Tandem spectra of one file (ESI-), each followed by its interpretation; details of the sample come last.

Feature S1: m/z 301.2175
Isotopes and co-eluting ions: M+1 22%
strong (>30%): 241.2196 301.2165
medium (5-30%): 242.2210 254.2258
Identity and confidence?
Best ion formula, uncertain: C20H29O2-. A better scan would help confirm this. It comes off at 499 s.

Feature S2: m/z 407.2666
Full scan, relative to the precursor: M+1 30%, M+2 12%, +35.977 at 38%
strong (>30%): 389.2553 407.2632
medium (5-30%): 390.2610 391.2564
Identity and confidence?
Best ion formula, uncertain: C20H39O8-. A better scan would help confirm this. Estimated probability 0.80. It comes off at 499 s.
Fragment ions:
- m/z 389.2553 C20H37O7- loss of H2O
- m/z 407.2632 C20H39O8- precursor

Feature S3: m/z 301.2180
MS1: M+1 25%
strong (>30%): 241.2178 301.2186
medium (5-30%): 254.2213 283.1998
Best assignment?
Best ion formula, uncertain: C20H29O2-. It comes off at 501 s.

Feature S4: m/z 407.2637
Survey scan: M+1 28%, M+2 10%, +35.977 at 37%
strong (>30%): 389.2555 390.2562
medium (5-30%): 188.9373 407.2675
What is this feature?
Best ion formula, uncertain: C20H39O8-. A better scan would help confirm this. Estimated probability 0.80. It comes off at 504 s.
Fragment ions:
- m/z 389.2555 C20H37O7- loss of H2O
- m/z 407.2675 C20H39O8- precursor

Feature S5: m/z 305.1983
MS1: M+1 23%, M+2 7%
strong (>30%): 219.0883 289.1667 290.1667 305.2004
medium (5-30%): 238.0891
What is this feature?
Best ion formula, uncertain: C15H29O6-. A better scan would help confirm this. Estimated probability 0.79. It comes off at 506 s.
Fragment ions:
- m/z 219.0883 C9H15O6- loss of C6H14
- m/z 289.1667 C14H25O6- loss of CH4
- m/z 305.2004 C15H29O6- precursor

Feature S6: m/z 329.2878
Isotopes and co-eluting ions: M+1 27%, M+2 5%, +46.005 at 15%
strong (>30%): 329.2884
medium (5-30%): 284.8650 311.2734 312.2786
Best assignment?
Best ion formula, uncertain: C20H41OS-. A better scan would help confirm this. It comes off at 506 s.

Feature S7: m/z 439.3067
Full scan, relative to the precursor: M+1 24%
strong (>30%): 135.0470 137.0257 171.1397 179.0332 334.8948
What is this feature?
Composition C25H43O6-; not identified further. A better scan would help confirm this. It comes off at 508 s.

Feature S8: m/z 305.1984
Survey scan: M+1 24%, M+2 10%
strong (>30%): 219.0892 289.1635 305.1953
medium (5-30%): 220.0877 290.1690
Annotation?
Best ion formula, uncertain: C15H29O6-. A better scan would help confirm this. It comes off at 508 s.

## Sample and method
Sample origin: Asparagopsis taxiformis
Mass spectrometer: Bruker timsTOF
Sampling year: 2021
Time: Winter
Material: gametophyte thalli
Run details: chromatography: Reversed phase; Phenomenex Kinetex C18 (50 x 2.1mm,1.7um); sample source: sample; fractiontype: F'
Project: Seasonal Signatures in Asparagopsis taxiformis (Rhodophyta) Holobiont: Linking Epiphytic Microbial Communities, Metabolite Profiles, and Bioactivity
